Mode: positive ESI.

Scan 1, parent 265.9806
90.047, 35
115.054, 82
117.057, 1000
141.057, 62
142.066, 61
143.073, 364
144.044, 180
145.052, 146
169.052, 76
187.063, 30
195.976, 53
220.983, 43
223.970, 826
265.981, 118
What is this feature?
Ion C11H9BrNO2+, likely [M+H]+ of C11H8BrNO2; structure open.
Peaks:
  115.054: C9H7+ (loss of C2H2BrNO2)
  117.057: C8H7N+•
  142.066: C10H8N+ (loss of CHBrO2)
  143.073: C10H9N+•
  144.044: C9H6NO+ (loss of C2H3BrO)
  145.052: C9H7NO+•
  195.976: C8H7BrN+ (loss of C3H2O2)
  223.970: C9H7BrNO+ (loss of C2H2O)
  265.981: C11H9BrNO2+ precursor

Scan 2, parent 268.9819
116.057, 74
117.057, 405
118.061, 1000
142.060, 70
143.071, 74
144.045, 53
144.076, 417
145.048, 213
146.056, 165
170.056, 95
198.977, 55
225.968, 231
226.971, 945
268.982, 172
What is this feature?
Precursor loses C2H2O to 226.971.

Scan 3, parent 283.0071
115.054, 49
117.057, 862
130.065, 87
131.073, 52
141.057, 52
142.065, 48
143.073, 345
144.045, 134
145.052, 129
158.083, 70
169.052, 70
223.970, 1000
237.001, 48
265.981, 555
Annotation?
[M+H]+ of C11H11BrN2O2; a weak lead is 5-Bromo-tryptophan, NC(Cc1c[nH]c2ccc(Br)cc12)C(=O)O or something close to it. Likely class: Indoles and derivatives.
Structure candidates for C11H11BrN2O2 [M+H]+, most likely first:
  5-Bromo-tryptophan, NC(Cc1c[nH]c2ccc(Br)cc12)C(=O)O: 0.22
  2-amino-3-(6-bromo-1H-indol-3-yl)propanoic acid, NC(Cc1c[nH]c2cc(Br)ccc12)C(=O)O: 0.18
  none of these: 0.60
Peaks:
  115.054: C9H7+ (loss of C2H5BrN2O2)
  117.057: C8H7N+•
  130.065: C9H8N+ (loss of C2H4BrNO2)
  142.065: C10H8N+ (loss of CH4BrNO2)
  143.073: C10H9N+•
  144.045: C9H6NO+ (loss of C2H6BrNO)
  145.052: C9H7NO+•
  223.970: C9H7BrNO+ (loss of C2H5NO)
  237.001: C10H10BrN2+ (loss of CH2O2)
  265.981: C11H9BrNO2+ (loss of NH3)

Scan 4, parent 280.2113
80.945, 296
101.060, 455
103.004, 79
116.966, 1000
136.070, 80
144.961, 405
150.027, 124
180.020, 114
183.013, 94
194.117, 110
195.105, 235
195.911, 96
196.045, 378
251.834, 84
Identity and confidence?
Unassigned.

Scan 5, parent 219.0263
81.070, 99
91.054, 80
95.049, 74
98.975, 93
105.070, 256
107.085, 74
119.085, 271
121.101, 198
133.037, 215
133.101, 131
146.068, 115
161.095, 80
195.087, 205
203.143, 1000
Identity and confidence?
By mass alone: 95.049 C6H7O+, 91.054 C7H7+.

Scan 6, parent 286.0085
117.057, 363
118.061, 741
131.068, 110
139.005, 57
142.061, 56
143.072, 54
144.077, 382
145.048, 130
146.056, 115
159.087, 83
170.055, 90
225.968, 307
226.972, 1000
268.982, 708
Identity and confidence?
Precursor loses NH3 to 268.982.

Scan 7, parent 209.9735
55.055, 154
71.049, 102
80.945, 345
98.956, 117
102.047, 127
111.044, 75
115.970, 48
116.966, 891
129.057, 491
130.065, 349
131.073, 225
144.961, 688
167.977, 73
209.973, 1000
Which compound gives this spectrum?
Unknown.

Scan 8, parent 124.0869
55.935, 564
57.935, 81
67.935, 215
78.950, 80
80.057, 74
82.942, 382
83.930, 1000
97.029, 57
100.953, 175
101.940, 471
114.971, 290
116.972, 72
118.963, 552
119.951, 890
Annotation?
Ion formula probably C6H10N3+. This spectrum alone may not be enough to confirm it. Much of the strong signal is not assigned to this ion.
